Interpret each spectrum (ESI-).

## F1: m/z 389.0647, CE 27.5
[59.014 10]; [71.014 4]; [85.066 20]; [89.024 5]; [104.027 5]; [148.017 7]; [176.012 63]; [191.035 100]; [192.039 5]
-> Likely Scopolin, COc1cc2ccc(=O)oc2cc1OC1OC(CO)C(O)C(O)C1O or a close isomer (C16H18O9, [M+Cl]-). Likely class: Coumarins and derivatives.
Structure candidates for C16H18O9 [M+Cl]-, most likely first: Magnolioside, COc1cc2oc(=O)ccc2cc1OC1OC(CO)C(O)C(O)C1O, p=22% | Scopolin, COc1cc2ccc(=O)oc2cc1OC1OC(CO)C(O)C(O)C1O, p=8% | daphnetin 7-O-methyl ether 8-glucoside, COc1ccc2ccc(=O)oc2c1OC1OC(CO)C(O)C(O)C1O, p=3% | none of these, p=67%
Assigned peaks: 59.014 = C2H3O2- | 71.014 = C3H3O2- | 85.066 = C5H9O- | 89.024 = C3H5O3- | 191.035 = C10H7O4- (loss of C6H11ClO5)

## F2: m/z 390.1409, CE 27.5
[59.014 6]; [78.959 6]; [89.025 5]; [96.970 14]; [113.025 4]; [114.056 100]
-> Fragments with one fitting formula: 114.056 C5H8NO2-, 59.014 C2H3O2-.

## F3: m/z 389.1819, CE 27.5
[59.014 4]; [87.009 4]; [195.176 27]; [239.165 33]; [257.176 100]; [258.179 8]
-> Candidate ion formulas, none certain: C18H29O9- 0.88. Assuming C18H29O9-: fragments: 257.176 C14H25O4-, 239.165 C14H23O3-, 195.176 C13H23O-, 87.009 C3H3O3-, 59.014 C2H3O2-.

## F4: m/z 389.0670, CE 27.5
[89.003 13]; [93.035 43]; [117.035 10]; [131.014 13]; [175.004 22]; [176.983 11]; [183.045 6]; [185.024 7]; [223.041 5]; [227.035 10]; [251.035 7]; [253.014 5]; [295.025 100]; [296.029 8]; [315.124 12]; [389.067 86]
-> Tentative composition C22H13O7-.
Assigned peaks: 93.035 = C6H5O- | 117.035 = C8H5O- | 183.045 = C12H7O2- | 227.035 = C13H7O4- (loss of C9H6O3) | 389.067 = C22H13O7- precursor

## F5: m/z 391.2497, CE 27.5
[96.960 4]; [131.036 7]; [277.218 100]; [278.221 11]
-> Tentative composition C23H35O5-.
Assigned peaks: 131.036 = C5H7O4- | 277.218 = C18H29O2- (loss of C5H6O3)

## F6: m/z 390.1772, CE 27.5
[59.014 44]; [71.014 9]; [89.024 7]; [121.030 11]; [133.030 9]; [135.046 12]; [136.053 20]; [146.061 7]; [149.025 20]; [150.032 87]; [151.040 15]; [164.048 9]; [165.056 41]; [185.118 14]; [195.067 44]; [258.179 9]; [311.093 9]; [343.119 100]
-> Fragments with one fitting formula: 89.024 C3H5O3-, 71.014 C3H3O2-, 59.014 C2H3O2-.

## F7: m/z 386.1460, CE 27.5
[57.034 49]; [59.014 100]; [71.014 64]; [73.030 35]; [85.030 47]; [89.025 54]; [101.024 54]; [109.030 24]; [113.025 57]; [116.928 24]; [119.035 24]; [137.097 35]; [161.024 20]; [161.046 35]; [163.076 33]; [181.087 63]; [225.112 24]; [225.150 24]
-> Tentative composition C17H24NO9-.
Assigned peaks: 57.034 = C3H5O- | 59.014 = C2H3O2- | 71.014 = C3H3O2- | 73.030 = C3H5O2- | 85.030 = C4H5O2- | 89.025 = C3H5O3- | 101.024 = C4H5O3- | 109.030 = C6H5O2- | 113.025 = C5H5O3- | 119.035 = C4H7O4- | 137.097 = C9H13O- | 161.024 = C9H5O3- | 161.046 = C6H9O5- | 163.076 = C10H11O2- | 181.087 = C10H13O3- | 225.150 = C13H21O3- (loss of C4H3NO6)

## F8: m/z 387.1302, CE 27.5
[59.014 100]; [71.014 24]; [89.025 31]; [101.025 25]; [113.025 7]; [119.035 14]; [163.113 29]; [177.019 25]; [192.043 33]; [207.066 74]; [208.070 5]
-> [M-H]- of C17H24O10; a weak lead is COc1cc(C(=O)CCOC2OC(CO)C(O)C(O)C2O)cc(OC)c1O or something close to it.
Structure candidates for C17H24O10 [M-H]-, most likely first: COc1cc(C(=O)CCOC2OC(CO)C(O)C(O)C2O)cc(OC)c1O, p=20% | none of these, p=80%
Assigned peaks: 59.014 = C2H3O2- | 71.014 = C3H3O2- | 89.025 = C3H5O3- | 101.025 = C4H5O3- | 113.025 = C5H5O3- | 119.035 = C4H7O4- | 163.113 = C11H15O- | 177.019 = C9H5O4- | 192.043 = C10H8O4-• | 207.066 = C11H11O4- (loss of C6H12O6)

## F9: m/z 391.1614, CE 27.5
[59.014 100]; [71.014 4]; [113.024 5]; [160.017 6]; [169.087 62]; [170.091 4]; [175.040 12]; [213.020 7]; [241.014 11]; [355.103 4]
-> Candidate ion formulas, none certain: C17H27O10- 0.85. Assuming C17H27O10-: peaks explained: 175.040 C10H7O3-, 169.087 C9H13O3-, 113.024 C5H5O3-, 71.014 C3H3O2-, 59.014 C2H3O2-. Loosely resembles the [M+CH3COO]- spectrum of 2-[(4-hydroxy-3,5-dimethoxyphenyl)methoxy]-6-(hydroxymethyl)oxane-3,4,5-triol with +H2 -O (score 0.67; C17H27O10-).

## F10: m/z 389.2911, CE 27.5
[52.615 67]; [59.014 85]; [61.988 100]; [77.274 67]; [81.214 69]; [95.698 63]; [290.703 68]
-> Tentative composition C21H41O6-. Much of the strong signal is not assigned to this ion.

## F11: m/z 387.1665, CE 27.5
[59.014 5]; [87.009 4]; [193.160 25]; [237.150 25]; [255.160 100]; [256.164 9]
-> Tentative composition C18H27O9-.
Assigned peaks: 59.014 = C2H3O2- | 87.009 = C3H3O3- | 193.160 = C13H21O- (loss of C5H6O8) | 237.150 = C14H21O3- (loss of C4H6O6) | 255.160 = C14H23O4- (loss of C4H4O5)

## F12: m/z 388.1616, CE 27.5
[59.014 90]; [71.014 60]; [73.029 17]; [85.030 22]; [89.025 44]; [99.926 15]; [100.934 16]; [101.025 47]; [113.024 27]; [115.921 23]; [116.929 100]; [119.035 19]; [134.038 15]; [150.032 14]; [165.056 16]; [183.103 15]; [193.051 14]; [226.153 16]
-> Tentative composition C17H26NO9-.
Assigned peaks: 59.014 = C2H3O2- | 71.014 = C3H3O2- | 73.029 = C3H5O2- | 85.030 = C4H5O2- | 89.025 = C3H5O3- | 101.025 = C4H5O3- | 113.024 = C5H5O3- | 119.035 = C4H7O4- | 134.038 = C8H6O2-• | 150.032 = C8H6O3-• | 165.056 = C9H9O3- | 183.103 = C10H15O3- | 193.051 = C10H9O4- (loss of C7H17NO5)

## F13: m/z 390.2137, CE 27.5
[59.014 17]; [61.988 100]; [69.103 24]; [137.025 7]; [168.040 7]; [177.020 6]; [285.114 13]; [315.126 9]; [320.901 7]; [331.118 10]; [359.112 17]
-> Candidate ion formulas, none certain: C18H32NO8- 0.55. Assuming C18H32NO8-: fragments: 177.020 C9H5O4-, 137.025 C7H5O3-, 59.014 C2H3O2-.

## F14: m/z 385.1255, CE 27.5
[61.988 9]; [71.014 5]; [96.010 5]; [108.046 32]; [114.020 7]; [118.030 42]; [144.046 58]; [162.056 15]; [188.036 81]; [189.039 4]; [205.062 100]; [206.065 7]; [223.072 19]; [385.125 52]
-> Tentative composition C16H21N2O9-.
Assigned peaks: 71.014 = C3H3O2- | 96.010 = C4H2NO2- | 108.046 = C6H6NO- | 114.020 = C4H4NO3- | 118.030 = C7H4NO- | 144.046 = C9H6NO- | 162.056 = C9H8NO2- | 188.036 = C10H6NO3- (loss of C6H15NO6) | 205.062 = C10H9N2O3- (loss of C6H12O6) | 223.072 = C10H11N2O4- (loss of C6H10O5) | 385.125 = C16H21N2O9- precursor

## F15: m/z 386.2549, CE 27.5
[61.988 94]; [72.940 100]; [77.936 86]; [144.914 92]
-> Tentative composition C20H36NO6-. Much of the strong signal is not assigned to this ion.

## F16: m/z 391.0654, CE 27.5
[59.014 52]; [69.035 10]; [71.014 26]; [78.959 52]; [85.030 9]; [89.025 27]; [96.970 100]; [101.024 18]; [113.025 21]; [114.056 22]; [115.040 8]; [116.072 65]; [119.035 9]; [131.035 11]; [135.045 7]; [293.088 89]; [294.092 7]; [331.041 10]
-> Tentative composition C11H20O13P-.
Assigned peaks: 59.014 = C2H3O2- | 69.035 = C4H5O- | 71.014 = C3H3O2- | 78.959 = O3P- | 85.030 = C4H5O2- | 89.025 = C3H5O3- | 96.970 = H2O4P- | 101.024 = C4H5O3- | 113.025 = C5H5O3- | 115.040 = C5H7O3- | 119.035 = C4H7O4- | 131.035 = C5H7O4- | 135.045 = C8H7O2- | 293.088 = C11H17O9- (loss of H3PO4)

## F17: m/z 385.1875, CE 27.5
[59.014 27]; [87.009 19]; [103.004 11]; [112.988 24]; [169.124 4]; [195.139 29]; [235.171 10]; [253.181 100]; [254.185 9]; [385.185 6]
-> Candidate ion formulas, none certain: C19H29O8- 0.72; C20H25N4O4- 0.16. Assuming C19H29O8-: peaks explained: 253.181 C15H25O3-, 235.171 C15H23O2-, 195.139 C12H19O2-, 169.124 C10H17O2-, 112.988 C4HO4-, 103.004 C3H3O4-, 87.009 C3H3O3-, 59.014 C2H3O2-.

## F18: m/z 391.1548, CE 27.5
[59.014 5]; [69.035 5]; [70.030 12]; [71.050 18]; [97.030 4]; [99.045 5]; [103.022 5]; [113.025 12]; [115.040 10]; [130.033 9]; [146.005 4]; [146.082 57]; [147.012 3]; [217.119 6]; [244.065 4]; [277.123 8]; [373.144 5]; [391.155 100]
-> Likely formula C16H28N2O7S ([M-H]-, ion C16H27N2O7S-).
Structure candidates, most likely first: COC(=O)CCC(=O)SCCNC(=O)CCNC(=O)C(O)C(C)(C)CO as [M-H]-, p=13% | CC(C)(CO)C(O)C(=O)NCCC(=O)NCCSC(=O)CCCC(=O)O as [M-H]- (in silico), p=11% | CC=CC(=O)SCCNC(=O)CCNC(=O)C(O)C(C)(C)CO as [M+HCOO]- (in silico), p=6% | none of these, p=70%
Assigned peaks: 59.014 = C2H3O2- | 69.035 = C4H5O- | 70.030 = C3H4NO- | 71.050 = C4H7O- | 97.030 = C5H5O2- | 99.045 = C5H7O2- | 103.022 = C4H7OS- | 113.025 = C5H5O3- | 115.040 = C5H7O3- | 130.033 = C5H8NOS- | 146.082 = C6H12NO3- | 147.012 = C5H7O3S- | 217.119 = C9H17N2O4- (loss of C7H10O3S) | 244.065 = C10H14NO4S- (loss of C6H13NO3) | 277.123 = C11H21N2O4S- (loss of C5H6O3) | 373.144 = C16H25N2O6S- (loss of H2O) | 391.155 = C16H27N2O7S- precursor

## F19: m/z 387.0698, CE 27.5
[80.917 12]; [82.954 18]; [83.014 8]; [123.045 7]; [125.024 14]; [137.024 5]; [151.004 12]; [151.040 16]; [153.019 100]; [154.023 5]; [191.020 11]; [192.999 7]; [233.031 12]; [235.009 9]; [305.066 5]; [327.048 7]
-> Fragments with one fitting formula: 125.024 C6H5O3-, 123.045 C7H7O2-, 83.014 C4H3O2-. Candidate ion formulas, none certain: C13H20ClO11- 0.08.

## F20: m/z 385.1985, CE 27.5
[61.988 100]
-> Candidate ion formulas, none certain: C18H29N2O7- 0.25.

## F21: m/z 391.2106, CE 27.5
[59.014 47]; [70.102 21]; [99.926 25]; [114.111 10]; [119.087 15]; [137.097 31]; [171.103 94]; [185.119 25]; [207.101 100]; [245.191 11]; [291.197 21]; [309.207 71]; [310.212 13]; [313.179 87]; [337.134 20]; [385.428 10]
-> Fragments with one fitting formula: 171.103 C9H15O3-, 119.087 C9H11-, 59.014 C2H3O2-.

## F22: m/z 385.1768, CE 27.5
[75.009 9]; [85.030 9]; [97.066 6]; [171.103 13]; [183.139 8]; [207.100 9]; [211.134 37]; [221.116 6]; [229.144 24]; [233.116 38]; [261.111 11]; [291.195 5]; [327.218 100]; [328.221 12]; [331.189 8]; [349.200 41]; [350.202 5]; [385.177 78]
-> Neutral losses: HCl to 349.200. Fragments with one fitting formula: 171.103 C9H15O3-, 97.066 C6H9O-, 85.030 C4H5O2-, 75.009 C2H3O3-.

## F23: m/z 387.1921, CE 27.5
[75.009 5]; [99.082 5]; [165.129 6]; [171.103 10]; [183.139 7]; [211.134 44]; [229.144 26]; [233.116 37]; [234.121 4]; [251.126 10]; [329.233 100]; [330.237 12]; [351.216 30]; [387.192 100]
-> Neutral losses: HCl to 351.216. Fragments with one fitting formula: 171.103 C9H15O3-, 165.129 C11H17O-, 99.082 C6H11O-, 75.009 C2H3O3-.

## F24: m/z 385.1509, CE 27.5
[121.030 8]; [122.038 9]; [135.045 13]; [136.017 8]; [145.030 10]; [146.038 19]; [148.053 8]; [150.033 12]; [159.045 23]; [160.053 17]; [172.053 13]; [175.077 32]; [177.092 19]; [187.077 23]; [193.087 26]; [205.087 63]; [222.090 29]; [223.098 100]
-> Likely formula C18H26O9 ([M-H]-, ion C18H25O9-).
Assigned peaks: 121.030 = C7H5O2- | 135.045 = C8H7O2- | 145.030 = C9H5O2- | 146.038 = C9H6O2-• | 150.033 = C8H6O3-• | 159.045 = C10H7O2- | 160.053 = C10H8O2-• | 172.053 = C11H8O2-• | 175.077 = C11H11O2- | 177.092 = C11H13O2- | 187.077 = C12H11O2- (loss of C6H14O7) | 193.087 = C11H13O3- (loss of C7H12O6) | 205.087 = C12H13O3- (loss of C6H12O6) | 222.090 = C12H14O4-• | 223.098 = C12H15O4- (loss of C6H10O5)

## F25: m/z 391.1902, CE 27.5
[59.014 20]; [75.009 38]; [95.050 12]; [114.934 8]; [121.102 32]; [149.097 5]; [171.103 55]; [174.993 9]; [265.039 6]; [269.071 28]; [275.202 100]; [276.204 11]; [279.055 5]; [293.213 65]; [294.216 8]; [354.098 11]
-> Neutral losses: H3PO4 to 293.213. Fragments with one fitting formula: 171.103 C9H15O3-, 121.102 C9H13-, 95.050 C6H7O-, 75.009 C2H3O3-, 59.014 C2H3O2-.

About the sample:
Study organism: Clematis chinensis
Acquired on: Q Exactive
Data set: Reference metabolome of Clematis chinensis, several tissues, redundant spectra removed
